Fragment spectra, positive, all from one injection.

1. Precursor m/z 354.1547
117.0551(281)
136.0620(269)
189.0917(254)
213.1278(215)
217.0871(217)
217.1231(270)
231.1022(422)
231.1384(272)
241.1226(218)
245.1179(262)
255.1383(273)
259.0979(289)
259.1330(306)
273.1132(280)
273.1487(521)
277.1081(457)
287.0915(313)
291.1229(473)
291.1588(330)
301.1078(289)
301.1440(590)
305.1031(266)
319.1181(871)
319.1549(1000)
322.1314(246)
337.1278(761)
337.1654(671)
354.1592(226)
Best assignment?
Losses from the precursor: NH3 to 337.1278, H2O + NH3 to 319.1181. Ion formula C17H24NO7+; adduct and structure open. Another ion of the same compound would help confirm this. Confidence 0.92. Retention 3.8 min.

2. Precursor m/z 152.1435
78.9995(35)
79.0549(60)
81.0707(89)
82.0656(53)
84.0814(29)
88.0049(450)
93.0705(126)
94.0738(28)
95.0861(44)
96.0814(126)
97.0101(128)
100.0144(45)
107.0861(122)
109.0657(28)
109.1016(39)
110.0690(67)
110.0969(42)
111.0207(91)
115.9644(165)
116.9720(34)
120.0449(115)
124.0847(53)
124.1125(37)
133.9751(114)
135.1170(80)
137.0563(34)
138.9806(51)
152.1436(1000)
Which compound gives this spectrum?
Losses from the precursor: NH3 to 135.1170, C2H7N to 107.0861, C4H8 to 96.0814, C3H9N to 93.0705. Ion formula C10H18N+; adduct and structure open. Another ion of the same compound would help confirm this. Retention 4.4 min.

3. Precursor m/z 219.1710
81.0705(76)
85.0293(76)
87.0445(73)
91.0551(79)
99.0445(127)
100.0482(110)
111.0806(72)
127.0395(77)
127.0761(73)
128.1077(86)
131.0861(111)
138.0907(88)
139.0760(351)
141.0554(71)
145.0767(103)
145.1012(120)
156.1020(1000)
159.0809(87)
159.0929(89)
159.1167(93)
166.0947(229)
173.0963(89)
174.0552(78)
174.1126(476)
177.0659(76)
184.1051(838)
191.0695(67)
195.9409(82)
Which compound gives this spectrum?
Losses from the precursor: C2H7N to 174.1126. Fragments: 174.1126 C8H16NO3+, 156.1020 C8H14NO2+. Ion C10H23N2O3+, likely [M+NH4]+ of C10H19NO3; structure open. Retention 2.8 min.

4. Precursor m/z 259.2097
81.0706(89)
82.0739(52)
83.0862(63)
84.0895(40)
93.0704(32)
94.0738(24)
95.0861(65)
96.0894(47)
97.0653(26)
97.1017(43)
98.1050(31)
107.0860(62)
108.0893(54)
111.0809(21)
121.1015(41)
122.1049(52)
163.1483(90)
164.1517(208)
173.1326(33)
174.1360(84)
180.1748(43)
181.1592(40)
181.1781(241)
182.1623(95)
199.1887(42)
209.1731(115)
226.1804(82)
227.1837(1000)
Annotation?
Losses from the precursor: CH4O to 227.1837. Tentative composition C14H28NO3+. The selected precursor is its M+1 isotope peak. Retention 5.0 min.

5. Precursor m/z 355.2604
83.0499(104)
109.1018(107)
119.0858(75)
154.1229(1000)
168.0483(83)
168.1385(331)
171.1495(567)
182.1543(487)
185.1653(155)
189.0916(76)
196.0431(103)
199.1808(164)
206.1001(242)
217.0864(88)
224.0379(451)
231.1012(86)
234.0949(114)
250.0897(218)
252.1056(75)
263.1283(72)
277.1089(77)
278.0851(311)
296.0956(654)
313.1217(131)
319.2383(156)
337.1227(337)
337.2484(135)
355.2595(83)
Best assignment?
By mass alone: 119.0858 C9H11+, 109.1018 C8H13+, 83.0499 C5H7O+. Retention 3.9 min.

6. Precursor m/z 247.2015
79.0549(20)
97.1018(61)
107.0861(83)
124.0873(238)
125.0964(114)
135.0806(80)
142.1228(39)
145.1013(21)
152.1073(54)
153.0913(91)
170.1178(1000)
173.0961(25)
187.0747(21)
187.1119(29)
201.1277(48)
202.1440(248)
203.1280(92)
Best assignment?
Losses from the precursor: C2H7N to 202.1440. Fragments: 202.1440 C10H20NO3+, 170.1178 C9H16NO2+, 135.0806 C9H11O+, 125.0964 C8H13O+, 107.0861 C8H11+, 97.1018 C7H13+. Tentative composition C12H27N2O3+. Confidence 0.63. Retention 3.8 min.

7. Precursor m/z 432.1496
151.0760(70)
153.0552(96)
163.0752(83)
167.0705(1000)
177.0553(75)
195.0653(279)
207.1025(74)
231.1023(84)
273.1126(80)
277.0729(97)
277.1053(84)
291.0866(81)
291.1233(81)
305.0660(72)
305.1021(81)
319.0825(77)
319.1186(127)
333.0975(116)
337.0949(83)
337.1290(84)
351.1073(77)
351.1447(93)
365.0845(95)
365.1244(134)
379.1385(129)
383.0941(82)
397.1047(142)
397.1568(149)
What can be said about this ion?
Probably not a sample metabolite as such: calcium adduct ion, CaC18H32O7S+. Confidence 0.56. Retention 3.5 min.

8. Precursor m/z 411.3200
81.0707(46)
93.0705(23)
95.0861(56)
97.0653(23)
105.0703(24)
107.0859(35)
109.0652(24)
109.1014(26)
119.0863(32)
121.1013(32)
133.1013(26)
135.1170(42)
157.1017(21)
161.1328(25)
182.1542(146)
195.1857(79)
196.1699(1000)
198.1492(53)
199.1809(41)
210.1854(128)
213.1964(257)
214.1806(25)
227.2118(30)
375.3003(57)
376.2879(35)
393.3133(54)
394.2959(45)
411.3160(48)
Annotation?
Candidate ion formulas, none certain: C23H43N2O4+ (score 0.88, explains 100%). If right, neutral C23H42N2O4, [M+H]+. Under C23H43N2O4+: main product ions: 213.1964 C12H25N2O+, 196.1699 C12H22NO+, 182.1542 C11H20NO+. Retention 4.9 min.

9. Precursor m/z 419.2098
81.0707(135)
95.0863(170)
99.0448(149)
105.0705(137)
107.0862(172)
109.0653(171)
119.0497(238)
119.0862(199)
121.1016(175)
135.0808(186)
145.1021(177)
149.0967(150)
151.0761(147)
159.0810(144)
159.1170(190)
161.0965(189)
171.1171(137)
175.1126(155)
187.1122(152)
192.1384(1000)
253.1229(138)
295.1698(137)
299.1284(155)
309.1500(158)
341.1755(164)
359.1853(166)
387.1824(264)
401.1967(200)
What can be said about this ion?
By mass alone: 159.1170 C12H15+, 145.1021 C11H13+, 119.0862 C9H11+. Candidate ion formulas, none certain: C24H27N4O3+ (score 0.09, explains 95%). Retention 4.6 min.

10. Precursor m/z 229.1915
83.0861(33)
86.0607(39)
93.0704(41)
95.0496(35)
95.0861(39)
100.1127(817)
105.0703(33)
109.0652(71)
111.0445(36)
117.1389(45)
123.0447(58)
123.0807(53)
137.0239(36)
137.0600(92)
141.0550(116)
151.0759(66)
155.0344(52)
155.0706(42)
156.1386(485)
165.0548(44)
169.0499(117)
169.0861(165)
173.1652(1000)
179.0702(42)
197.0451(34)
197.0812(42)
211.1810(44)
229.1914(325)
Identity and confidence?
Main product ions: 173.1652 C9H21N2O+, 156.1386 C9H18NO+, 109.0652 C7H9O+, 100.1127 C6H14N+. Tentatively N-[6-(propanoylamino)hexyl]propanamide, CCC(=O)NCCCCCCNC(=O)CC (C12H24N2O2, [M+H]+). Class: Carboxylic acids and derivatives. Confidence 0.52. Retention 3.3 min.
Chance of each structure for C12H24N2O2 [M+H]+: N-[6-(propanoylamino)hexyl]propanamide, CCC(=O)NCCCCCCNC(=O)CC, p=0.52; none of these, p=0.48

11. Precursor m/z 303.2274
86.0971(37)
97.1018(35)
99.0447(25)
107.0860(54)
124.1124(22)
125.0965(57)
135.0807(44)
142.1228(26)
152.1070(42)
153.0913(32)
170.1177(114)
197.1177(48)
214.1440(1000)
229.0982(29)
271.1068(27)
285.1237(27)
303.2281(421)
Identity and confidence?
Candidate ion formulas, none certain: C15H31N2O4+ (score 0.36, explains 78%). Retention 2.9 min.

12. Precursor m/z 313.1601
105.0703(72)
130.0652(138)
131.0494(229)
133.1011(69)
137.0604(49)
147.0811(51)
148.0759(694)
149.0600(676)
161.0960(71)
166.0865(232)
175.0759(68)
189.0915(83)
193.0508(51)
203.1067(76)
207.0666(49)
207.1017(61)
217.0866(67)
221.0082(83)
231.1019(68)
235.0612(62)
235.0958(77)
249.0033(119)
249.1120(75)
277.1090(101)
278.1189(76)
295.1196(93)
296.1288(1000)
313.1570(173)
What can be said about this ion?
By mass alone: 133.1011 C10H13+, 105.0703 C8H9+. Retention 3.1 min.

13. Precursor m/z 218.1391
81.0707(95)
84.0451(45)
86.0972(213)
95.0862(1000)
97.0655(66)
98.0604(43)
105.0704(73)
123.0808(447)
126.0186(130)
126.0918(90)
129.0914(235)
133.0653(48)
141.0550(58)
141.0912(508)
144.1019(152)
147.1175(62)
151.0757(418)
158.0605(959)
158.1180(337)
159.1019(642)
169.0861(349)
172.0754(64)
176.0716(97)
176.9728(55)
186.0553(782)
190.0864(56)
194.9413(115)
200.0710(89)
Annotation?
Losses from the precursor: C2H4O2 to 158.1180, C5H8O4 to 86.0972. Fragments: 159.1019 C8H15O3+, 141.0912 C8H13O2+, 123.0808 C8H11O+, 95.0862 C7H11+. Tentative composition C10H20NO4+. Confidence 0.81. Retention 3.1 min.

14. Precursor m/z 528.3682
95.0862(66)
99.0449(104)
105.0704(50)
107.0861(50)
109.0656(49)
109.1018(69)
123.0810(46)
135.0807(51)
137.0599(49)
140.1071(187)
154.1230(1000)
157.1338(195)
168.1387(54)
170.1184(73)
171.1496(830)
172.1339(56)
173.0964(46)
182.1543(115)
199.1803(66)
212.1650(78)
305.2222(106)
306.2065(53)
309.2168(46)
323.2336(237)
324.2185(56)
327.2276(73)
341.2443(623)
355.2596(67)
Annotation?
By mass alone: 109.1018 C8H13+, 99.0449 C5H7O2+, 95.0862 C7H11+. Retention 4.1 min.

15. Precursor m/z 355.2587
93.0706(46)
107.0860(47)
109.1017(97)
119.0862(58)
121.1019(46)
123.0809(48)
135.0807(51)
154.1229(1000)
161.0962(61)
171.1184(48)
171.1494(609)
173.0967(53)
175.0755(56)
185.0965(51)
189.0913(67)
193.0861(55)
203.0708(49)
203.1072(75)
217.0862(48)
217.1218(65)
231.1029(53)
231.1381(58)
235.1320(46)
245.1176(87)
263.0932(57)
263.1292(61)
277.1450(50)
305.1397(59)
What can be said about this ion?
By mass alone: 119.0862 C9H11+, 109.1017 C8H13+. Candidate ion formulas, none certain: C19H35N2O4+ (score 0.39, explains 64%). Retention 4.4 min.

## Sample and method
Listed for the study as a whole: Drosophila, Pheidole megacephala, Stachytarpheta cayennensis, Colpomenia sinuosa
Mass spectrometer: Q Exactive
Preparation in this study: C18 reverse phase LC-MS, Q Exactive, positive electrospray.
Material: seawater dissolved organic matter
Extract: methanol (100%)
Method: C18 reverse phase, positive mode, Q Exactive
Latitude and longitude as deposited: 21.63 N, 158.04 W
Title: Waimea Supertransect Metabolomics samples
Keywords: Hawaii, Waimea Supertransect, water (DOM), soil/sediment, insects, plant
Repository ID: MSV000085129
